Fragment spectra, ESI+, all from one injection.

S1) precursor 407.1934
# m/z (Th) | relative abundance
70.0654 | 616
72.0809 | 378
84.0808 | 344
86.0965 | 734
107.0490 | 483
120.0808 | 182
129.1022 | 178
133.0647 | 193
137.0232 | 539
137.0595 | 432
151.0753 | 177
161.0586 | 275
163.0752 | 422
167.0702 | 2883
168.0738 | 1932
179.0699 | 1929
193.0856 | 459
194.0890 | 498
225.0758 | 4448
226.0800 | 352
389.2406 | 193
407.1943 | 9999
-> C22H28N2NaO4+; most likely C22H28N2O4 as [M+Na]+. No structure assigned. Another ion of the same compound would help confirm this. Retention 3.3 min.
Assigned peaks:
- m/z 407.1943 C22H28N2NaO4+ (precursor)
- m/z 225.0758 C12H12NNaO2+•
- m/z 193.0856 C11H13O3+
- m/z 179.0699 C10H11O3+
- m/z 167.0702 C9H11O3+
- m/z 163.0752 C10H11O2+
- m/z 137.0595 C8H9O2+
- m/z 137.0232 C7H5O3+
- m/z 133.0647 C9H9O+
- m/z 120.0808 C8H10N+
- m/z 107.0490 C7H7O+
- m/z 86.0965 C5H12N+
- m/z 84.0808 C5H10N+
- m/z 72.0809 C4H10N+
- m/z 70.0654 C4H8N+

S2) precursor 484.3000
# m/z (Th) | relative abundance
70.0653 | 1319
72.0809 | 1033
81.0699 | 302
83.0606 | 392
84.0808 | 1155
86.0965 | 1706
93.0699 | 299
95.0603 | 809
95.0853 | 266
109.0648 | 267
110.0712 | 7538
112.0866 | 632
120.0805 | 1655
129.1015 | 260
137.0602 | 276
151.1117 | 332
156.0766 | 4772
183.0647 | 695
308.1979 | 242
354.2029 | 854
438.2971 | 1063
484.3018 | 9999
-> C24H42N3O7+; most likely C24H41N3O7 as [M+H]+. No structure assigned. A better scan would help confirm this. Retention 3.3 min.
Assigned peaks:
- m/z 484.3018 C24H42N3O7+ (precursor)
- m/z 438.2971 C23H40N3O5+ (loss of CH2O2)
- m/z 354.2029 C17H28N3O5+
- m/z 183.0647 C9H11O4+
- m/z 156.0766 C6H10N3O2+
- m/z 151.1117 C10H15O+
- m/z 120.0805 C8H10N+
- m/z 112.0866 C5H10N3+
- m/z 110.0712 C5H8N3+
- m/z 95.0603 C5H7N2+
- m/z 86.0965 C5H12N+
- m/z 84.0808 C5H10N+
- m/z 83.0606 C4H7N2+
- m/z 81.0699 C6H9+
- m/z 72.0809 C4H10N+
- m/z 70.0653 C4H8N+

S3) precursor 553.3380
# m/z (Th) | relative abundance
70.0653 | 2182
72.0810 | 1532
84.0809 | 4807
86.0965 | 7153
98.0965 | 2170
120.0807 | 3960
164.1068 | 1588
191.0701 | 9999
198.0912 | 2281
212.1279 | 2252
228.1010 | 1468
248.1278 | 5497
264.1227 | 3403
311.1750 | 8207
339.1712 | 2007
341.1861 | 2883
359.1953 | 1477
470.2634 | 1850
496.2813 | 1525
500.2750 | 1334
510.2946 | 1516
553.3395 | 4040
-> C31H45N4O5+; most likely C31H44N4O5 as [M+H]+. No structure assigned. A better scan would help confirm this. Retention 3.3 min.
Assigned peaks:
- m/z 553.3395 C31H45N4O5+ (precursor)
- m/z 510.2946 C29H40N3O5+ (loss of C2H5N)
- m/z 496.2813 C28H38N3O5+ (loss of C3H7N)
- m/z 470.2634 C26H36N3O5+ (loss of C5H9N)
- m/z 359.1953 C20H27N2O4+
- m/z 341.1861 C20H25N2O3+
- m/z 339.1712 C20H23N2O3+
- m/z 311.1750 C19H23N2O2+
- m/z 264.1227 C14H18NO4+
- m/z 248.1278 C14H18NO3+
- m/z 228.1010 C14H14NO2+
- m/z 212.1279 C11H18NO3+
- m/z 198.0912 C13H12NO+
- m/z 191.0701 C11H11O3+
- m/z 164.1068 C10H14NO+
- m/z 120.0807 C8H10N+
- m/z 98.0965 C6H12N+
- m/z 86.0965 C5H12N+
- m/z 84.0809 C5H10N+
- m/z 72.0810 C4H10N+
- m/z 70.0653 C4H8N+

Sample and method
Organism or sample type: Homo sapiens
Acquired on: Q Exactive
Preparation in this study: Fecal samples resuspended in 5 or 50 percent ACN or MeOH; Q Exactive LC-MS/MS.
Run details: material: feces; extract: 50% acetonitrile
Dataset: Fecal characterization test dataset
Tags: feces
MassIVE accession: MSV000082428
